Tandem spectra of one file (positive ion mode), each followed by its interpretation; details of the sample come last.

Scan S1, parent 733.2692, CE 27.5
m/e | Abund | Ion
69.034 | 5 | C4H5O+
71.050 | 5 | C4H7O+
79.055 | 5 | C6H7+
81.034 | 4 | 
85.029 | 10 | C4H5O2+
93.070 | 5 | C7H9+
97.029 | 10 | C5H5O2+
117.034 | 4 | C8H5O+
121.101 | 6 | C9H13+
131.049 | 5 | C9H7O+
133.065 | 25 | C9H9O+
135.044 | 11 | C8H7O2+
145.028 | 12 | C9H5O2+
163.039 | 100 | C9H7O3+
173.096 | 6 | C12H13O+
181.049 | 16 | C9H9O4+
182.053 | 5 | 
187.075 | 7 | C12H11O2+
201.091 | 6 | C13H13O2+
219.101 | 24 | C13H15O3+
263.128 | 73 | C15H19O4+
325.091 | 24 | C15H17O8+
-> Ion formula probably C36H45O16+.

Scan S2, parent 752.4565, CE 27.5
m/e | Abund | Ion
55.019 | 10 | C3H3O+
55.055 | 9 | C4H7+
67.055 | 22 | C5H7+
69.071 | 13 | C5H9+
79.055 | 26 | C6H7+
81.070 | 27 | C6H9+
91.055 | 28 | C7H7+
93.070 | 26 | C7H9+
95.049 | 10 | C6H7O+
95.086 | 15 | C7H11+
97.065 | 22 | C6H9O+
105.070 | 33 | C8H9+
107.049 | 9 | C7H7O+
107.086 | 9 | C8H11+
119.086 | 20 | C9H11+
131.085 | 9 | C10H11+
133.101 | 18 | C10H13+
147.117 | 15 | C11H15+
275.200 | 46 | C18H27O2+
281.174 | 33 | C16H25O4+
349.237 | 18 | C21H33O4+
555.367 | 100 | C34H51O6+
-> Ion formula probably C40H66NO12+.

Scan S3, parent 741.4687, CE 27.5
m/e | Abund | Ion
55.055 | 29 | C4H7+
67.055 | 19 | C5H7+
69.071 | 38 | C5H9+
79.055 | 14 | C6H7+
81.070 | 26 | C6H9+
83.086 | 31 | C6H11+
91.055 | 27 | C7H7+
93.070 | 21 | C7H9+
95.086 | 21 | C7H11+
97.102 | 20 | C7H13+
105.070 | 29 | C8H9+
119.086 | 27 | C9H11+
131.085 | 18 | C10H11+
133.101 | 21 | C10H13+
147.117 | 19 | C11H15+
159.117 | 14 | C12H15+
161.132 | 16 | C12H17+
241.194 | 33 | C18H25+
259.206 | 16 | C18H27O+
311.258 | 51 | C19H35O3+
315.232 | 17 | C21H31O2+
569.456 | 100 | 
-> C40H70O10P+; most likely C40H69O10P as [M+H]+. No structure assigned.

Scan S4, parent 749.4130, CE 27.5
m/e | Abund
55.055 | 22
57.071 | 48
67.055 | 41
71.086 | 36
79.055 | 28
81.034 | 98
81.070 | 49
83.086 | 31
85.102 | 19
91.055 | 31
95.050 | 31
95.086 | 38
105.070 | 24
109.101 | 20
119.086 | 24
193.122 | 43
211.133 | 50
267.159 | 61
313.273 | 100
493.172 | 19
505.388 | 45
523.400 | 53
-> Fragments with one fitting formula: 119.086 C9H11+, 109.101 C8H13+, 105.070 C8H9+, 95.086 C7H11+, 95.050 C6H7O+, 91.055 C7H7+, 85.102 C6H13+, 81.070 C6H9+, 81.034 C5H5O+, 79.055 C6H7+. Commonly read as 91.055 (benzyl or tropylium), though other structures fit.

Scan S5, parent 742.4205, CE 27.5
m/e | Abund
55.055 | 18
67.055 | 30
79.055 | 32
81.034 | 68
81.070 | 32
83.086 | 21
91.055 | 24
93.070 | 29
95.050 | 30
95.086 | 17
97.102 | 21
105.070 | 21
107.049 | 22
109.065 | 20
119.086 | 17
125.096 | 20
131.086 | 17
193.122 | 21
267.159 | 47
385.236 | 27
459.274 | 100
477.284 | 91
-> Fragments with one fitting formula: 131.086 C10H11+, 125.096 C8H13O+, 119.086 C9H11+, 109.065 C7H9O+, 107.049 C7H7O+, 105.070 C8H9+, 97.102 C7H13+, 95.086 C7H11+, 95.050 C6H7O+, 93.070 C7H9+, 91.055 C7H7+, 83.086 C6H11+, 81.070 C6H9+, 81.034 C5H5O+. Commonly read as 91.055 (benzyl or tropylium), though other structures fit. Ranked ion formulas (unconfirmed): C38H66NO9P2+ 0.09.

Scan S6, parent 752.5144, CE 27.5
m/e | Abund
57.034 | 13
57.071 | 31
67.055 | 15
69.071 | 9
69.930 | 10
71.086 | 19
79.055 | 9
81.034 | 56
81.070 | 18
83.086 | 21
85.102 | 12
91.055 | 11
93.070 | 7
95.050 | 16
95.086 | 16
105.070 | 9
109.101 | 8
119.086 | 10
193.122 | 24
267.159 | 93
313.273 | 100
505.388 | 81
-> Fragments with one fitting formula: 119.086 C9H11+, 109.101 C8H13+, 105.070 C8H9+, 95.086 C7H11+, 95.050 C6H7O+, 93.070 C7H9+, 91.055 C7H7+, 81.070 C6H9+.

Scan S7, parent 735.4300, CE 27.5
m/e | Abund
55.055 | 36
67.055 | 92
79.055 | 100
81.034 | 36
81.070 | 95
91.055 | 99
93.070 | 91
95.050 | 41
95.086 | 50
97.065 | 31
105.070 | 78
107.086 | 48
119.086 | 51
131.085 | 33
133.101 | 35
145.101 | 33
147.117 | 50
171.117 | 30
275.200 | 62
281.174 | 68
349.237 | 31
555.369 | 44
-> Precursor loses C6H12O6 to 555.369. Ranked ion formulas (unconfirmed): C40H63O12+ 0.59. The first would be C40H62O12 as [M+H]+. Assuming C40H63O12+: assigned ions: 555.369 C34H51O6+, 349.237 C21H33O4+, 281.174 C16H25O4+, 275.200 C18H27O2+, 171.117 C13H15+, 147.117 C11H15+, 145.101 C11H13+, 133.101 C10H13+, 131.085 C10H11+, 119.086 C9H11+, 107.086 C8H11+, 105.070 C8H9+, 97.065 C6H9O+, 95.086 C7H11+, 95.050 C6H7O+, 93.070 C7H9+, 91.055 C7H7+, 81.070 C6H9+, 81.034 C5H5O+, 79.055 C6H7+, 67.055 C5H7+, 55.055 C4H7+. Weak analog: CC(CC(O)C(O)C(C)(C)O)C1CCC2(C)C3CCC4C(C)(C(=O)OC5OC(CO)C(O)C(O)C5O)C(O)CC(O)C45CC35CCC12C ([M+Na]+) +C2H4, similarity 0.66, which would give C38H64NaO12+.

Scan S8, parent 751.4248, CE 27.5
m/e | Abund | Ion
55.055 | 53 | C4H7+
67.055 | 100 | C5H7+
69.071 | 39 | C5H9+
79.055 | 97 | C6H7+
81.034 | 53 | C5H5O+
81.070 | 90 | C6H9+
91.055 | 85 | C7H7+
93.070 | 87 | C7H9+
95.049 | 56 | C6H7O+
95.086 | 51 | C7H11+
105.070 | 70 | C8H9+
107.086 | 42 | C8H11+
119.086 | 49 | C9H11+
123.081 | 33 | C8H11O+
129.070 | 30 | C10H9+
147.116 | 33 | C11H15+
207.137 | 30 | C13H19O2+
273.185 | 32 | C18H25O2+
281.174 | 63 | C16H25O4+
291.195 | 81 | C18H27O3+
365.233 | 34 | C21H33O5+
571.362 | 66 | C34H51O7+
-> Ion formula probably C40H63O13+.

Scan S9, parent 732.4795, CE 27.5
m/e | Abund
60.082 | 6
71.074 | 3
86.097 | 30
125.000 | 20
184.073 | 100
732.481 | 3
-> Ranked ion formulas (unconfirmed): C38H71NO10P+ 0.71. The first would be C38H70NO10P as [M+H]+. Assuming C38H71NO10P+: fragments: 184.073 C5H15NO4P+, 125.000 C2H6O4P+, 86.097 C5H12N+, 60.082 C3H10N+.

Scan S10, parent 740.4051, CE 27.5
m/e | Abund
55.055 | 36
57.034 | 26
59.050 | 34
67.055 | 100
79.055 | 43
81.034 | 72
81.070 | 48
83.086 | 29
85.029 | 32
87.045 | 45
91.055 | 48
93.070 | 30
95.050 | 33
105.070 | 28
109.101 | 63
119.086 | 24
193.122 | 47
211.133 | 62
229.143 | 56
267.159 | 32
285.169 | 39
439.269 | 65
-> Fragments with one fitting formula: 119.086 C9H11+, 109.101 C8H13+, 105.070 C8H9+, 95.050 C6H7O+, 93.070 C7H9+, 91.055 C7H7+, 87.045 C4H7O2+, 85.029 C4H5O2+, 83.086 C6H11+, 81.070 C6H9+, 81.034 C5H5O+, 79.055 C6H7+. Commonly read as 91.055 (benzyl or tropylium), though other structures fit.

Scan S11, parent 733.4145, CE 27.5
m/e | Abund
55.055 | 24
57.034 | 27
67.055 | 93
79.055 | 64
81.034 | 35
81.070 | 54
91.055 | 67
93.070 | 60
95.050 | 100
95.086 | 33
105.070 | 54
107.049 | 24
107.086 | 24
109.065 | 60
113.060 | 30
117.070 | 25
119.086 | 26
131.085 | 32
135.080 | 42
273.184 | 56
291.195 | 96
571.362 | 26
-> Precursor loses C6H10O5 to 571.362. Fragments with one fitting formula: 135.080 C9H11O+, 131.085 C10H11+, 119.086 C9H11+, 117.070 C9H9+, 113.060 C6H9O2+, 109.065 C7H9O+, 107.086 C8H11+, 107.049 C7H7O+, 105.070 C8H9+, 95.086 C7H11+, 95.050 C6H7O+, 93.070 C7H9+, 91.055 C7H7+. Commonly read as 91.055 (benzyl or tropylium), though other structures fit.

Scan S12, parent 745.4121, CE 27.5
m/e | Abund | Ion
57.034 | 2 | C3H5O+
61.029 | 7 | C2H5O2+
67.055 | 8 | C5H7+
69.034 | 4 | C4H5O+
69.071 | 2 | C5H9+
70.899 | 2 | 
73.029 | 5 | C3H5O2+
79.055 | 4 | C6H7+
81.034 | 3 | C5H5O+
81.070 | 6 | C6H9+
85.029 | 5 | C4H5O2+
91.039 | 4 | C3H7O3+
91.055 | 2 | C7H7+
93.070 | 6 | C7H9+
95.086 | 5 | C7H11+
97.029 | 6 | C5H5O2+
107.086 | 3 | C8H11+
121.102 | 2 | C9H13+
243.085 | 2 | C9H16NaO6+
467.188 | 4 | C21H32NaO10+
519.292 | 12 | C27H44NaO8+
745.412 | 100 | C39H62NaO12+ precursor
-> C39H62NaO12+; most likely C39H62O12 as [M+Na]+. No structure assigned.

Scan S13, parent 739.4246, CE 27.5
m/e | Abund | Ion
55.055 | 50 | C4H7+
67.055 | 91 | C5H7+
79.055 | 100 | C6H7+
81.034 | 84 | C5H5O+
81.070 | 96 | C6H9+
85.029 | 42 | C4H5O2+
91.055 | 90 | C7H7+
93.070 | 72 | C7H9+
95.086 | 47 | C7H11+
97.065 | 50 | C6H9O+
105.070 | 83 | C8H9+
107.086 | 56 | C8H11+
119.086 | 61 | C9H11+
133.101 | 45 | C10H13+
149.096 | 42 | C10H13O+
193.122 | 62 | C12H17O2+
211.132 | 75 | C12H19O3+
227.127 | 51 | C12H19O4+
275.200 | 93 | C18H27O2+
285.169 | 70 | C15H25O5+
349.237 | 64 | C21H33O4+
559.363 | 48 | C33H51O7+
-> Ion formula probably C39H63O13+.

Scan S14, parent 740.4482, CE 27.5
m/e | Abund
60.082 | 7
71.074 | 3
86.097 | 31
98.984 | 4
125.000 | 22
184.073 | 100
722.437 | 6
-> Ranked ion formulas (unconfirmed): C39H67NO10P+ 0.85. The first would be C39H66NO10P as [M+H]+. Assuming C39H67NO10P+: peaks explained: 722.437 C39H65NO9P+, 184.073 C5H15NO4P+, 125.000 C2H6O4P+, 86.097 C5H12N+, 60.082 C3H10N+.

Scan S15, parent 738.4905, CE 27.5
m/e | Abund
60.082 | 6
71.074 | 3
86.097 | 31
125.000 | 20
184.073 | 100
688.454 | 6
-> Ranked ion formulas (unconfirmed): C37H73NO11P+ 0.57; C42H69NNaO8+ 0.09. Assuming C37H73NO11P+: main product ions: 688.454 C36H67NO9P+, 184.073 C5H15NO4P+, 125.000 C2H6O4P+, 86.097 C5H12N+, 60.082 C3H10N+.

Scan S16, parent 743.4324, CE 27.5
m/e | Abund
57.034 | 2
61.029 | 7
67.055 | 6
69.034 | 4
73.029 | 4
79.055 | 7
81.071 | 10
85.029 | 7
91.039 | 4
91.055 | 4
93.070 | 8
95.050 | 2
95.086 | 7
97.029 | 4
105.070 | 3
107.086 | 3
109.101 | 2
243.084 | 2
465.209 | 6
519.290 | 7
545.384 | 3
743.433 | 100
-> Fragments with one fitting formula: 109.101 C8H13+, 107.086 C8H11+, 105.070 C8H9+, 97.029 C5H5O2+, 95.050 C6H7O+, 93.070 C7H9+, 91.055 C7H7+, 91.039 C3H7O3+, 85.029 C4H5O2+, 79.055 C6H7+. Commonly read as 91.055 (benzyl or tropylium), though other structures fit.

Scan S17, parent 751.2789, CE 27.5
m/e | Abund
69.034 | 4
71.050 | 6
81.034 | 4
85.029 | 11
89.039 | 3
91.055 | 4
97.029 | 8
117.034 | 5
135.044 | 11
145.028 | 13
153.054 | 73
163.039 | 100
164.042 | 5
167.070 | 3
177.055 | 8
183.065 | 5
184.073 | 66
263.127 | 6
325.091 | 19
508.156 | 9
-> Fragments with one fitting formula: 153.054 C8H9O3+, 97.029 C5H5O2+, 85.029 C4H5O2+.

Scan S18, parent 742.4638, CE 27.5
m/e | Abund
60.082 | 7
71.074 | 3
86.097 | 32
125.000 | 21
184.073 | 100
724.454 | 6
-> Ranked ion formulas (unconfirmed): C39H69NO10P+ 0.87. The first would be C39H68NO10P as [M+H]+. Assuming C39H69NO10P+: fragments: 724.454 C39H67NO9P+, 184.073 C5H15NO4P+, 125.000 C2H6O4P+, 86.097 C5H12N+, 60.082 C3H10N+.

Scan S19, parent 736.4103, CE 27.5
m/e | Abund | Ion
67.055 | 3 | 
79.055 | 4 | C6H7+
81.070 | 8 | C6H9+
91.055 | 7 | C7H7+
93.070 | 9 | C7H9+
95.086 | 19 | C7H11+
105.070 | 13 | C8H9+
107.086 | 39 | C8H11+
109.065 | 6 | C7H9O+
109.101 | 6 | C8H13+
121.101 | 29 | C9H13+
123.117 | 6 | C9H15+
133.101 | 36 | C10H13+
151.112 | 18 | C10H15O+
169.122 | 100 | C10H17O2+
209.153 | 9 | C13H21O2+
-> Ion formula probably C35H62NO15+.

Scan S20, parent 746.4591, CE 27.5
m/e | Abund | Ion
60.082 | 6 | C3H10N+
71.074 | 3 | 
86.097 | 32 | C5H12N+
125.000 | 21 | C2H6O4P+
184.073 | 100 | C5H15NO4P+
728.448 | 8 | 
-> A weak lead: PC 30:4;O3, C38H68NO11P, [M+H]+.

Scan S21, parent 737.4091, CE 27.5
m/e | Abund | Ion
55.019 | 44 | C3H3O+
55.055 | 56 | C4H7+
67.055 | 88 | C5H7+
79.055 | 100 | C6H7+
81.034 | 53 | C5H5O+
81.070 | 97 | C6H9+
91.055 | 85 | C7H7+
93.070 | 93 | C7H9+
95.086 | 49 | C7H11+
97.065 | 50 | C6H9O+
105.070 | 76 | C8H9+
107.086 | 65 | C8H11+
119.086 | 54 | C9H11+
131.085 | 40 | C10H11+
133.101 | 38 | C10H13+
145.101 | 47 | C11H13+
163.112 | 41 | C11H15O+
227.127 | 65 | C12H19O4+
275.200 | 91 | C18H27O2+
283.154 | 95 | C15H23O5+
349.237 | 54 | C21H33O4+
557.346 | 60 | 
-> Ion formula probably C39H61O13+.

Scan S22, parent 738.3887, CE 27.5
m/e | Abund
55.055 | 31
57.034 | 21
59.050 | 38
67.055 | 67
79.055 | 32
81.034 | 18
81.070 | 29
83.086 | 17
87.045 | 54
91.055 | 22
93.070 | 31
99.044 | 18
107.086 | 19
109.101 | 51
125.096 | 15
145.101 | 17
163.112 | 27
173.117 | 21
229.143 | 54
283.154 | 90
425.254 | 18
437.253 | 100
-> Fragments with one fitting formula: 173.117 C9H17O3+, 163.112 C11H15O+, 145.101 C11H13+, 125.096 C8H13O+, 109.101 C8H13+, 107.086 C8H11+, 99.044 C5H7O2+, 93.070 C7H9+, 91.055 C7H7+, 87.045 C4H7O2+, 83.086 C6H11+, 81.070 C6H9+, 81.034 C5H5O+, 79.055 C6H7+. Commonly read as 91.055 (benzyl or tropylium), though other structures fit.

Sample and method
Source given for the study: Catalpa ovata
MS platform: Q Exactive
Title: Reference metabolome of Catalpa ovata, several tissues, redundant spectra removed
